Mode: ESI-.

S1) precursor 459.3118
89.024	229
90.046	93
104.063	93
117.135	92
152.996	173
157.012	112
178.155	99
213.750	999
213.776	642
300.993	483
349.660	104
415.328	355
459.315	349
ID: Ion formula probably C28H43O5-. A better scan would help confirm this. Some main peaks are unassigned, so the spectrum may be mixed. Observed at 601 s. Energy setting: 40.

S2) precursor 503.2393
78.958	453	O3P-
152.995	999
157.158	56	C10H21O-
300.986	492
306.781	60
435.252	618
ID: Probably LPA 18:1, C21H41O7P, as [M-H+HCOONa]-. This ion alone may not settle the call. Observed at 607 s. Energy setting: 40.

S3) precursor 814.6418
59.013	264	C2H3O2-
71.013	156	C3H3O2-
89.024	194	C3H5O3-
101.024	85	C4H5O3-
119.034	103	C4H7O4-
179.056	81
213.974	999
249.843	59
300.997	307
410.369	132
511.829	58
ID: Tentatively the lipid HexCer 40:1;O4 (C46H89NO10, [M-H]-). Observed at 599 s. Energy setting: 40.

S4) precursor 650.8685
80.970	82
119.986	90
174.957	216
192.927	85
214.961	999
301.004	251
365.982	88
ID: Likely inorganic or metal-containing ion. Observed at 605 s. Energy setting: 40.

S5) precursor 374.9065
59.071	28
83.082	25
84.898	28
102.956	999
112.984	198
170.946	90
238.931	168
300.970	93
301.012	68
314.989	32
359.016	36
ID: Probably not a sample metabolite as such: salt cluster ion, C5H5O10ClNa5-. A better scan would help confirm this. Observed at 605 s. Energy setting: 40.

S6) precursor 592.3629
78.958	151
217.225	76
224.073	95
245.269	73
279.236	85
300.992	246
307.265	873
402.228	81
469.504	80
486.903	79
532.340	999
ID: Ion formula C29H55NO9P-; adduct and structure open. A better scan would help confirm this. Observed at 605 s. Energy setting: 40.

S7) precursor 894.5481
63.039	397
112.986	545
172.908	446
300.973	999	C10H6O9P-
301.012	650
742.537	496	C41H77NO8P- loss of C7H4O4
743.759	522
ID: Tentatively the lipid PS 40:6 (C46H78NO10P, [M+CH3COO]-). A better scan would help confirm this. Observed at 604 s. Energy setting: 40.

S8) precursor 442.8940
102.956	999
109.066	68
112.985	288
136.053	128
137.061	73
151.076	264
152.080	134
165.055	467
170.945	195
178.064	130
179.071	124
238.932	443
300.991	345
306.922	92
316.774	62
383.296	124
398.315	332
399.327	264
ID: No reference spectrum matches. No formula scored well. The spectrum may be mixed. Observed at 605 s. Energy setting: 40.

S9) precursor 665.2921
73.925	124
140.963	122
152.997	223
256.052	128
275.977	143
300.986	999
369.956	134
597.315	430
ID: Ion formula probably C28H51NaO14P-. This ion alone may not settle the call. Observed at 604 s. Energy setting: 40.

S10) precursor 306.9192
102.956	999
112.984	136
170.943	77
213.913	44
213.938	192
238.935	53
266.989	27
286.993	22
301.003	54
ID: Likely inorganic or metal-containing ion. Observed at 607 s. Energy setting: 40.

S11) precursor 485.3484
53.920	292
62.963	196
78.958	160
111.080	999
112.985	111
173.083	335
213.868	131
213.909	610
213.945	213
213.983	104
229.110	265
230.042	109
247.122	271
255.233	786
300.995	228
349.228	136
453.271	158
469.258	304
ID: Ion formula C27H49O7-; adduct and structure open. A better scan would help confirm this. The spectrum may be mixed. Observed at 606 s. Energy setting: 40.

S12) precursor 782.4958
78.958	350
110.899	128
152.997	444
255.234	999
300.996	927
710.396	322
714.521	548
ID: Ion formula probably C40H74NNaO10P-. This ion alone may not settle the call. Observed at 604 s. Energy setting: 40.

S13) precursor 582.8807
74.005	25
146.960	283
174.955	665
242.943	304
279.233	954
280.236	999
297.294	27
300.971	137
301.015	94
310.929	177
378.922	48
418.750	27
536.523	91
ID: Likely inorganic or metal-containing ion. A better scan would help confirm this. The spectrum may be mixed. Observed at 604 s. Energy setting: 40.

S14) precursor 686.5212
59.013	999	C2H3O2-
71.013	403	C3H3O2-
89.024	509	C3H5O3-
101.024	283	C4H5O3-
113.024	223	C5H5O3-
119.035	360	C4H7O4-
179.057	207	C9H9NO3-•
255.234	256
279.235	445
280.238	251
300.973	523
405.083	232
410.484	203
484.336	208	C27H48O7-•
506.469	270	C36H60N- loss of C2H12O9
686.525	435
ID: Likely formula C38H73NO9 ([M-H]-, ion C38H72NO9-). Class: Sphingolipids. The spectrum may be mixed. Observed at 602 s. Energy setting: 40.

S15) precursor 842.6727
59.013	999	C2H3O2-
71.013	488	C3H3O2-
73.029	89	C3H5O2-
89.023	564	C3H5O3-
101.024	286	C4H5O3-
113.024	146	C5H5O3-
119.034	214	C4H7O4-
179.056	132
300.966	451
301.010	772
337.352	156
339.853	101
438.403	353
467.993	107
512.593	133
713.794	379
746.174	108
ID: Likely formula C48H93NO10 ([M-H]-, ion C48H92NO10-). Observed at 600 s. Energy setting: 40.

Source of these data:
Species: Triticum aestivum
MS platform: Thermo Q Exactive HF-X Orbitrap
Material: grain
Method: negative polarity, C18
Extract: 80% methanol
Strain: Zhengmai 7698
This injection: chromatography: Reversed phase; Thermo Hypersil GOLD C18 (100 x 2.1mm, 1.9um); cultivar: ZM7698
Dataset: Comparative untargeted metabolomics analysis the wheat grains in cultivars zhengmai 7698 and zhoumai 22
